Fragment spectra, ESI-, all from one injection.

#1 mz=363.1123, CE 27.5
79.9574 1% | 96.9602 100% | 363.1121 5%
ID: C15H23O8S-; most likely C15H24O8S as [M-H]-. No structure assigned. Estimated probability 0.78.
Peak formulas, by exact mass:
  m/z 363.1121 C15H23O8S- precursor
  m/z 96.9602 HO4S-

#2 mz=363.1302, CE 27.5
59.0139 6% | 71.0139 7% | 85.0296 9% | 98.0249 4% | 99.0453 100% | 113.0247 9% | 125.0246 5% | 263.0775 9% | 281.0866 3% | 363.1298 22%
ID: C15H23O10-; most likely C15H24O10 as [M-H]-. No structure assigned. Estimated probability 0.86.
Peak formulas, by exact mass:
  m/z 363.1298 C15H23O10- precursor
  m/z 263.0775 C10H15O8- (C5H8O2 lost)
  m/z 125.0246 C6H5O3-
  m/z 113.0247 C5H5O3-
  m/z 99.0453 C5H7O2-
  m/z 85.0296 C4H5O2-
  m/z 71.0139 C3H3O2-
  m/z 59.0139 C2H3O2-

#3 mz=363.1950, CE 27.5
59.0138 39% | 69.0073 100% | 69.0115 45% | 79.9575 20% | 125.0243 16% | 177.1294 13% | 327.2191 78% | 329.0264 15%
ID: Precursor loses HCl to 327.2191. Fragments with one fitting formula: 125.0243 C6H5O3-, 59.0138 C2H3O2-. Formula: undetermined. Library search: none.

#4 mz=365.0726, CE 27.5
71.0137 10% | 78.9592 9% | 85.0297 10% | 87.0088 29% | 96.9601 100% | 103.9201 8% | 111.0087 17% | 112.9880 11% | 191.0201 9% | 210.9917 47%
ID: Fragments with one fitting formula: 111.0087 C5H3O3-, 87.0088 C3H3O3-, 85.0297 C4H5O2-, 71.0137 C3H3O2-. Formula: undetermined. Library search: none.

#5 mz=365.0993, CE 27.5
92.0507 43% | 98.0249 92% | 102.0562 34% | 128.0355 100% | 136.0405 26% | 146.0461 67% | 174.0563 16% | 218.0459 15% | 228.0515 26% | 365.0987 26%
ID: Best ion formula, uncertain: C16H17N2O8-. Likely class: Carboxylic acids and derivatives. Estimated probability 0.83.
Peak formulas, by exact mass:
  m/z 365.0987 C16H17N2O8- precursor
  m/z 228.0515 C9H10NO6- (C7H7NO2 lost)
  m/z 218.0459 C11H8NO4- (C5H9NO4 lost)
  m/z 174.0563 C10H8NO2- (C6H9NO6 lost)
  m/z 146.0461 C5H8NO4-
  m/z 136.0405 C7H6NO2-
  m/z 128.0355 C5H6NO3-
  m/z 102.0562 C4H8NO2-
  m/z 98.0249 C4H4NO2-
  m/z 92.0507 C6H6N-

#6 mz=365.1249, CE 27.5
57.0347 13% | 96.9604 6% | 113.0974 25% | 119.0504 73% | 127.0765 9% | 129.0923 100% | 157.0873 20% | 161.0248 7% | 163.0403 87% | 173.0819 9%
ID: Best ion formula, uncertain: C18H21O8-. Estimated probability 0.61.
Chance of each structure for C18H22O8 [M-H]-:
  CCOC1(C(=O)O)CC(O)C(O)C(OC(=O)C=Cc2ccc(O)cc2)C1 (0.14)
  none of these (0.86)
Peak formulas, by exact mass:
  m/z 173.0819 C8H13O4- (C10H8O4 lost)
  m/z 163.0403 C9H7O3-
  m/z 161.0248 C9H5O3-
  m/z 157.0873 C8H13O3-
  m/z 129.0923 C7H13O2-
  m/z 127.0765 C7H11O2-
  m/z 119.0504 C8H7O-
  m/z 113.0974 C7H13O-
  m/z 57.0347 C3H5O-

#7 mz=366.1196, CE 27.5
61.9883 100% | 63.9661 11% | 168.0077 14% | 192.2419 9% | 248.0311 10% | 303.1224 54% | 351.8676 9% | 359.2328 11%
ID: Best ion formula, uncertain: C17H20NO8-. Estimated probability 0.68.

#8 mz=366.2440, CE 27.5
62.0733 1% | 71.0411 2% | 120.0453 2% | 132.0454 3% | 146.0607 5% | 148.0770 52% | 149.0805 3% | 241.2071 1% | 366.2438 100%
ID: Likely N-benzyl-3-(3,5-ditert-butyl-4-hydroxyphenyl)propanamide, CC(C)(C)c1cc(CCC(=O)NCc2ccccc2)cc(C(C)(C)C)c1O (C24H33NO2, [M-H]-). Likely class: Benzene and substituted derivatives. Estimated probability 0.71.
Chance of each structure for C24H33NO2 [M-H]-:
  N-benzyl-3-(3,5-ditert-butyl-4-hydroxyphenyl)propanamide, CC(C)(C)c1cc(CCC(=O)NCc2ccccc2)cc(C(C)(C)C)c1O (0.71)
  none of these (0.29)
Peak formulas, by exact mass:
  m/z 366.2438 C24H32NO2- precursor
  m/z 148.0770 C9H10NO-
  m/z 146.0607 C9H8NO-
  m/z 132.0454 C8H6NO-
  m/z 120.0453 C7H6NO-

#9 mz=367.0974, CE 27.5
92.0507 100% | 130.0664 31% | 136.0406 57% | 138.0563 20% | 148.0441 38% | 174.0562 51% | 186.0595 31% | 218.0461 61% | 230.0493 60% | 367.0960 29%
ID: C16H19N2O6S-; most likely C16H20N2O6S as [M-H]-. No structure assigned. Likely class: Carboxylic acids and derivatives. Estimated probability 0.83.
Chance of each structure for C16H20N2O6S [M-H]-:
  CSCCC(NC(=O)CCC(=O)Nc1ccccc1C(=O)O)C(=O)O (in silico) (0.20)
  none of these (0.80)
Peak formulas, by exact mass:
  m/z 367.0960 C16H19N2O6S- precursor
  m/z 230.0493 C9H12NO4S- (C7H7NO2 lost)
  m/z 218.0461 C11H8NO4- (C5H11NO2S lost)
  m/z 186.0595 C8H12NO2S- (C8H7NO4 lost)
  m/z 174.0562 C10H8NO2- (C6H11NO4S lost)
  m/z 148.0441 C5H10NO2S-
  m/z 138.0563 C7H8NO2-
  m/z 136.0406 C7H6NO2-
  m/z 130.0664 C9H8N-
  m/z 92.0507 C6H6N-

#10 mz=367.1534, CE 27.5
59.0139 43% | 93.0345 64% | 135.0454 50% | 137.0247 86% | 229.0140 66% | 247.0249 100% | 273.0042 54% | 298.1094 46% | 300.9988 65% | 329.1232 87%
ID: Fragments with one fitting formula: 93.0345 C6H5O-, 59.0139 C2H3O2-. Commonly read as 93.0345 (phenolate), though other structures fit. Formula: undetermined. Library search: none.

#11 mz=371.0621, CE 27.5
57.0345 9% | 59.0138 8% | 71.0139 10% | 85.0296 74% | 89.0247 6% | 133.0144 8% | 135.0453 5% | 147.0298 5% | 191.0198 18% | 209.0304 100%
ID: [M-H]- of C15H16O11; best candidate, uncertain: 2-O-caffeoylglucaric acid, O=C(C=Cc1ccc(O)c(O)c1)OC(C(=O)O)C(O)C(O)C(O)C(=O)O. Likely class: Organooxygen compounds. Estimated probability 0.66.
Chance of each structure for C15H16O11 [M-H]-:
  2-O-caffeoylglucaric acid, O=C(C=Cc1ccc(O)c(O)c1)OC(C(=O)O)C(O)C(O)C(O)C(=O)O (0.66)
  O=C(C=Cc1ccc(O)c(O)c1)OC(=O)C(O)C(O)C(O)C(O)C(=O)O (0.07)
  none of these (0.27)
Peak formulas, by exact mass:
  m/z 209.0304 C6H9O8- (C9H6O3 lost)
  m/z 191.0198 C6H7O7- (C9H8O4 lost)
  m/z 147.0298 C5H7O5-
  m/z 135.0453 C8H7O2-
  m/z 133.0144 C4H5O5-
  m/z 89.0247 C3H5O3-
  m/z 85.0296 C4H5O2-
  m/z 71.0139 C3H3O2-
  m/z 59.0138 C2H3O2-
  m/z 57.0345 C3H5O-

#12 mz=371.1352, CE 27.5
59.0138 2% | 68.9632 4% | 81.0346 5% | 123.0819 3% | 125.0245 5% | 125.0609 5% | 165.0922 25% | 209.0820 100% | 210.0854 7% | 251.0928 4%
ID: [M-H]- of C17H24O9; a weak lead is 1-[(3-methylbutanoyl)phloroglucinyl]-glucopyranoside, CC(C)CC(=O)c1c(O)cc(O)cc1OC1OC(CO)C(O)C(O)C1O or something close to it. Likely class: Organooxygen compounds. Estimated probability 0.51.
Chance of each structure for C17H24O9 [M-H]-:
  1-[(pentanoyl)-phloroglucinyl]-glucopyranoside, CCCCC(=O)c1c(O)cc(O)cc1OC1OC(CO)C(O)C(O)C1O (0.06)
  1-[(3-methylbutanoyl)phloroglucinyl]-glucopyranoside, CC(C)CC(=O)c1c(O)cc(O)cc1OC1OC(CO)C(O)C(O)C1O (0.04)
  none of these (0.90)
Peak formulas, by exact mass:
  m/z 251.0928 C13H15O5- (C4H8O4 lost)
  m/z 209.0820 C11H13O4- (C6H10O5 lost)
  m/z 165.0922 C10H13O2-
  m/z 125.0609 C7H9O2-
  m/z 125.0245 C6H5O3-
  m/z 81.0346 C5H5O-

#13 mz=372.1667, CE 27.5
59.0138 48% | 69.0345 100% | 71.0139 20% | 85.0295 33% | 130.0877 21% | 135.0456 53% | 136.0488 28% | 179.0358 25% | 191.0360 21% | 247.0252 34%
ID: Best ion formula, uncertain: C17H26NO8-. Estimated probability 0.86.
Peak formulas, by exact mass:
  m/z 191.0360 C10H7O4- (C7H19NO4 lost)
  m/z 179.0358 C9H7O4- (C8H19NO4 lost)
  m/z 135.0456 C8H7O2-
  m/z 130.0877 C6H12NO2-
  m/z 85.0295 C4H5O2-
  m/z 71.0139 C3H3O2-
  m/z 69.0345 C4H5O-
  m/z 59.0138 C2H3O2-

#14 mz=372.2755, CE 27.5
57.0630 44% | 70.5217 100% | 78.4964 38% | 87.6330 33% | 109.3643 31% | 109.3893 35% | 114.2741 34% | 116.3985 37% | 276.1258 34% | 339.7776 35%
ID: Best ion formula, uncertain: C20H38NO5-. Much of the strong signal is not assigned to this ion.

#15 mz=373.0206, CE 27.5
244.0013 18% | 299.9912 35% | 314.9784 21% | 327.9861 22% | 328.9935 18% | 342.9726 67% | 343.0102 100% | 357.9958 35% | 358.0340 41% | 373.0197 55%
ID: Best ion formula, uncertain: C17H9O10-. Estimated probability 0.83.

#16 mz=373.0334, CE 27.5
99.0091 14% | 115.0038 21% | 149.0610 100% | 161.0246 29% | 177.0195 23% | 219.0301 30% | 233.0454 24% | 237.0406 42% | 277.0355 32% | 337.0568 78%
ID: C15H14ClO9-; most likely C15H14O9 as [M+Cl]-. No structure assigned. Estimated probability 0.79.
Chance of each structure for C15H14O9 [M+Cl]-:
  O=C1CC(c2ccc(O)c(O)c2)C2(O1)C(=O)OC1C(O)COC12O (in silico) (0.07)
  O=C1CC(c2cc(O)cc(O)c2)C2(O1)C(=O)OC1C(O)COC12O (0.06)
  O=C1CC(c2ccc(O)c(O)c2)C2(O1)C(=O)OC(C(O)CO)C2=O (in silico) (0.04)
  none of these (0.83)
Peak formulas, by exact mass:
  m/z 337.0568 C15H13O9- (HCl lost)
  m/z 277.0355 C13H9O7- (C2H5ClO2 lost)
  m/z 237.0406 C11H9O6- (C4H5ClO3 lost)
  m/z 233.0454 C12H9O5- (C3H5ClO4 lost)
  m/z 219.0301 C11H7O5- (C4H7ClO4 lost)
  m/z 177.0195 C9H5O4- (C6H9ClO5 lost)
  m/z 161.0246 C9H5O3-
  m/z 149.0610 C9H9O2-
  m/z 115.0038 C4H3O4-
  m/z 99.0091 C4H3O3-

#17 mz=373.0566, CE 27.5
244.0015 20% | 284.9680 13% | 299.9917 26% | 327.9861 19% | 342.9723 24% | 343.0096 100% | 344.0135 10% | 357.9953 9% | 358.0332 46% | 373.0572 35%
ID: [M-H]- of C18H14O9; a weak lead is COc1cc2c(=O)oc3c(OC)c(OC)c(O)c4c(=O)oc(c1OC)c2c34 or something close to it. Estimated probability 0.51.
Chance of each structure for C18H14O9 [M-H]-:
  COc1cc2c(=O)oc3c(OC)c(OC)c(O)c4c(=O)oc(c1OC)c2c34 (0.07)
  COc1c(OC)c2oc(=O)c3cc(O)c(OC)c4oc(=O)c(c1OC)c2c43 (in silico) (0.03)
  none of these (0.90)
Peak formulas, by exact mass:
  m/z 373.0572 C18H13O9- precursor
  m/z 358.0332 C17H10O9-•

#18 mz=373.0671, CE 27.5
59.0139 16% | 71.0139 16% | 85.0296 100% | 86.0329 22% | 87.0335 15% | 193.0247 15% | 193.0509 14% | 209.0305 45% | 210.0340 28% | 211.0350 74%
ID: Fragments with one fitting formula: 85.0296 C4H5O2-, 71.0139 C3H3O2-, 59.0139 C2H3O2-. Formula: undetermined. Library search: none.

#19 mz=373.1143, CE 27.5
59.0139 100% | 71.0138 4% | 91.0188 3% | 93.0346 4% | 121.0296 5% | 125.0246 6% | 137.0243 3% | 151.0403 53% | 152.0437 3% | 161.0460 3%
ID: [M+CH3COO]- of C14H18O8; a weak lead is COC(=O)c1ccccc1OC1OC(CO)C(O)C(O)C1O or something close to it. Estimated probability 0.53.
Chance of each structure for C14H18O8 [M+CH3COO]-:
  COC(=O)c1ccccc1OC1OC(CO)C(O)C(O)C1O (0.53)
  none of these (0.47)
Peak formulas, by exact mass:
  m/z 151.0403 C8H7O3-
  m/z 125.0246 C6H5O3-
  m/z 121.0296 C7H5O2-
  m/z 71.0138 C3H3O2-
  m/z 59.0139 C2H3O2-

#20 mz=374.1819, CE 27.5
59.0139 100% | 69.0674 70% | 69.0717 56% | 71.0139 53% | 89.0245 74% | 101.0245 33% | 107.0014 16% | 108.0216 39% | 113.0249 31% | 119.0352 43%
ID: Best ion formula, uncertain: C17H28NO8-. Estimated probability 0.79.
Peak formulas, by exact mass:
  m/z 119.0352 C4H7O4-
  m/z 113.0249 C5H5O3-
  m/z 108.0216 C6H4O2-•
  m/z 101.0245 C4H5O3-
  m/z 89.0245 C3H5O3-
  m/z 71.0139 C3H3O2-
  m/z 69.0717 C5H9-
  m/z 59.0139 C2H3O2-

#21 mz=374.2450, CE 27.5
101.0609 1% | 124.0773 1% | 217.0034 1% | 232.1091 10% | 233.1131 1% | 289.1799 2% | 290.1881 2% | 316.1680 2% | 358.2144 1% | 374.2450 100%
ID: [M-H]- of C21H33N3O3; best candidate, uncertain: CC(C)(C)C(=O)Nc1cc(NC(=O)C(C)(C)C)cc(NC(=O)C(C)(C)C)c1. Likely class: Benzene and substituted derivatives. Estimated probability 0.65.
Chance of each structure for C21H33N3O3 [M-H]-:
  CC(C)(C)C(=O)Nc1cc(NC(=O)C(C)(C)C)cc(NC(=O)C(C)(C)C)c1 (0.65)
  CC(C)(C)C(=O)Nc1ccc(NC(=O)C(C)(C)C)c(NC(=O)C(C)(C)C)c1 (0.03)
  none of these (0.32)
Peak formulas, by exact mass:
  m/z 374.2450 C21H32N3O3- precursor
  m/z 358.2144 C20H28N3O3- (CH4 lost)
  m/z 316.1680 C17H22N3O3- (C4H10 lost)
  m/z 290.1881 C16H24N3O2- (C5H8O lost)
  m/z 289.1799 C16H23N3O2-•
  m/z 232.1091 C12H14N3O2- (C9H18O lost)
  m/z 124.0773 C7H10NO-
  m/z 101.0609 C5H9O2-

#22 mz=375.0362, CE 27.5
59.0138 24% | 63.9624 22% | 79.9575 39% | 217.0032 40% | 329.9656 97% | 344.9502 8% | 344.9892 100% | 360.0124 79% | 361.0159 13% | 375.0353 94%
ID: C17H11O10-; most likely C17H12O10 as [M-H]-. No structure assigned.

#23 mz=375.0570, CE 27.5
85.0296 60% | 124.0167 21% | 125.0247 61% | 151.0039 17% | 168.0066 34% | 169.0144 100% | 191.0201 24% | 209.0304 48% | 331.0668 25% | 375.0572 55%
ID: [M-H]- of C14H16O12; a weak lead is COC(=O)C(OC(=O)c1cc(O)c(O)c(O)c1)C(O)C(O)C(O)C(=O)O or something close to it. Likely class: Organooxygen compounds. Estimated probability 0.51.
Peak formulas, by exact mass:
  m/z 375.0572 C14H15O12- precursor
  m/z 331.0668 C13H15O10- (CO2 lost)
  m/z 209.0304 C6H9O8- (C8H6O4 lost)
  m/z 191.0201 C6H7O7- (C8H8O5 lost)
  m/z 169.0144 C7H5O5-
  m/z 168.0066 C7H4O5-•
  m/z 125.0247 C6H5O3-
  m/z 124.0167 C6H4O3-•
  m/z 85.0296 C4H5O2-

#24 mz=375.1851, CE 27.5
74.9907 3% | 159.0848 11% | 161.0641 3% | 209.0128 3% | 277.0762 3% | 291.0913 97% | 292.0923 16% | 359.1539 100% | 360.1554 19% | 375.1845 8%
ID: Formula candidates: C18H31O6S-, score 0.22. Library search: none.

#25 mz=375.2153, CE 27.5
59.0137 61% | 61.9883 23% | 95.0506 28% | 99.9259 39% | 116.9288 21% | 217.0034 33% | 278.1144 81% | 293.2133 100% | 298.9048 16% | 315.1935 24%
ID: Precursor loses C2H4O2 to 315.1935. Fragments with one fitting formula: 95.0506 C6H7O-, 59.0137 C2H3O2-. Formula: undetermined. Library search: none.

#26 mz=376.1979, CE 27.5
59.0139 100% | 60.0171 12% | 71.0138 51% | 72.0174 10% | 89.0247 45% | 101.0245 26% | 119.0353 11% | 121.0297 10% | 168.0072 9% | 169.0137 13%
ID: Formula candidates: C17H30NO8-, score 0.84. If right, neutral C15H27NO6, [M+CH3COO]-. Under C17H30NO8-: peaks explained: 169.0137 C7H5O5-, 121.0297 C7H5O2-, 119.0353 C4H7O4-, 101.0245 C4H5O3-, 89.0247 C3H5O3-, 71.0138 C3H3O2-, 59.0139 C2H3O2-. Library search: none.

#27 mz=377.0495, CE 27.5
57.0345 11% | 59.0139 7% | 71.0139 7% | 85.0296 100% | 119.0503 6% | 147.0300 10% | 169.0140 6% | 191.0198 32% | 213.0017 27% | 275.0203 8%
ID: Fragments with one fitting formula: 147.0300 C5H7O5-, 85.0296 C4H5O2-, 71.0139 C3H3O2-, 59.0139 C2H3O2-, 57.0345 C3H5O-. Formula: undetermined. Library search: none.

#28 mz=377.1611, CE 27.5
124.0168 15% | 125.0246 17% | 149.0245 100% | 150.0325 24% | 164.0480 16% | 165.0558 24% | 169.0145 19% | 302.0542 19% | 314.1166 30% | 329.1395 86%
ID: [M-H]- of C20H26O7; best candidate, uncertain: 4,7,9,9'-Tetrahydroxy-3,3'-dimethoxy-8-O-4'-neolignan, COc1cc(C(O)C(CO)Oc2ccc(CCCO)cc2OC)ccc1O. Estimated probability 0.61.
Chance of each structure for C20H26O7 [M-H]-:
  4,7,9,9'-Tetrahydroxy-3,3'-dimethoxy-8-O-4'-neolignan, COc1cc(C(O)C(CO)Oc2ccc(CCCO)cc2OC)ccc1O (0.61)
  COc1cc(CCCO)ccc1Oc1cc(C(O)CCO)cc(OC)c1O (0.03)
  none of these (0.36)
Peak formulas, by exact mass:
  m/z 329.1395 C19H21O5- (CH4O2 lost)
  m/z 314.1166 C18H18O5-•
  m/z 169.0145 C7H5O5-
  m/z 165.0558 C9H9O3-
  m/z 164.0480 C9H8O3-•
  m/z 150.0325 C8H6O3-•
  m/z 149.0245 C8H5O3-
  m/z 125.0246 C6H5O3-
  m/z 124.0168 C6H4O3-•

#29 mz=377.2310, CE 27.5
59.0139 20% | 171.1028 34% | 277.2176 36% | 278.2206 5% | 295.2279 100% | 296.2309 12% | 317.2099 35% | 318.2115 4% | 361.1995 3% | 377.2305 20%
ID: Precursor loses C2H4O2 to 317.2099. Fragments with one fitting formula: 171.1028 C9H15O3-, 59.0139 C2H3O2-. Formula: undetermined. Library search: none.

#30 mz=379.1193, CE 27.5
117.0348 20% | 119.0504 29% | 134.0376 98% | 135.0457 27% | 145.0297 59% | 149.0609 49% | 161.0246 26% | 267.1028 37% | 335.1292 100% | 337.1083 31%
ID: C22H19O6-; most likely C22H20O6 as [M-H]-. No structure assigned. Estimated probability 0.80.
Chance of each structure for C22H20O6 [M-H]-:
  CCc1cc(=O)oc2cc(C)c3c(c12)OC(c1ccc(OC)c(O)c1)CC3=O (0.07)
  COc1cc(C=CC(=O)CC(=C=O)C=Cc2ccc(O)c(OC)c2)ccc1O (0.06)
  COc1cc(C=CC(=O)CC(=O)C=Cc2ccc(O)cc2)ccc1OC(C)=O (0.04)
  COc1ccc(C=CC(=O)CC(=O)C=Cc2ccc3c(c2)OCCO3)cc1O (0.04)
  none of these (0.79)
Peak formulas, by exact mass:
  m/z 337.1083 C20H17O5- (C2H2O lost)
  m/z 335.1292 C21H19O4- (CO2 lost)
  m/z 267.1028 C17H15O3- (C5H4O3 lost)
  m/z 161.0246 C9H5O3-
  m/z 149.0609 C9H9O2-
  m/z 145.0297 C9H5O2-
  m/z 135.0457 C8H7O2-
  m/z 134.0376 C8H6O2-•
  m/z 119.0504 C8H7O-
  m/z 117.0348 C8H5O-

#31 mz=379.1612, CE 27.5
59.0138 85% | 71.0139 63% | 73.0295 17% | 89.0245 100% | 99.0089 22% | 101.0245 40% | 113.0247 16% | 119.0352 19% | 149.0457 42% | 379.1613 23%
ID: [M-H]- of C16H28O10; a weak lead is 3-Methyl-3-butenyl apiosyl-(1->6)-glucoside, C=C(C)CCOC1OC(COC2OCC(O)(CO)C2O)C(O)C(O)C1O or something close to it. Likely class: Fatty Acyls. Estimated probability 0.51.
Chance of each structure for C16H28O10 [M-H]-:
  3-Methyl-3-butenyl apiosyl-(1->6)-glucoside, C=C(C)CCOC1OC(COC2OCC(O)(CO)C2O)C(O)C(O)C1O (0.10)
  none of these (0.90)
Peak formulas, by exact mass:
  m/z 379.1613 C16H27O10- precursor
  m/z 149.0457 C5H9O5-
  m/z 119.0352 C4H7O4-
  m/z 113.0247 C5H5O3-
  m/z 101.0245 C4H5O3-
  m/z 99.0089 C4H3O3-
  m/z 89.0245 C3H5O3-
  m/z 73.0295 C3H5O2-
  m/z 71.0139 C3H3O2-
  m/z 59.0138 C2H3O2-

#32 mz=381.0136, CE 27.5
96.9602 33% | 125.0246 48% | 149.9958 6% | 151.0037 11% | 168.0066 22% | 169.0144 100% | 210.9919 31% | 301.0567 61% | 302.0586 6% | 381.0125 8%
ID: Precursor loses SO3 to 301.0567. Fragments with one fitting formula: 125.0246 C6H5O3-. Formula candidates: C12H13O12S-, score 0.23. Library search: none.

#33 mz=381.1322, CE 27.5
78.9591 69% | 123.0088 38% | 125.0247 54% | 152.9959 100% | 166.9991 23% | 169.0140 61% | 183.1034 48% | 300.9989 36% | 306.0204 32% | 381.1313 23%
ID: Formula candidates: C15H26O9P-, score 0.78. If right, neutral C15H27O9P, [M-H]-. Under C15H26O9P-: main product ions: 183.1034 C10H15O3-, 169.0140 C7H5O5-, 152.9959 C3H6O5P-, 125.0247 C6H5O3-, 78.9591 O3P-. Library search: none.

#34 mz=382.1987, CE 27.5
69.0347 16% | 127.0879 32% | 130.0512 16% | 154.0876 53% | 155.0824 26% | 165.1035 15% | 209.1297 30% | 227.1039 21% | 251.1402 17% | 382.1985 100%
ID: Formula candidates: C18H28N3O6-, score 0.77. If right, neutral C18H29N3O6, [M-H]-. Under C18H28N3O6-: assigned ions: 251.1402 C13H19N2O3-, 227.1039 C10H15N2O4-, 209.1297 C11H17N2O2-, 165.1035 C9H13N2O-, 155.0824 C7H11N2O2-, 154.0876 C8H12NO2-, 130.0512 C5H8NO3-, 127.0879 C6H11N2O-, 69.0347 C4H5O-. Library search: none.

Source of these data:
Organism listed for the study: Persicaria chinensis
Instrument: Q Exactive
Dataset: Reference metabolome of Persicaria chinensis, several tissues, redundant spectra removed
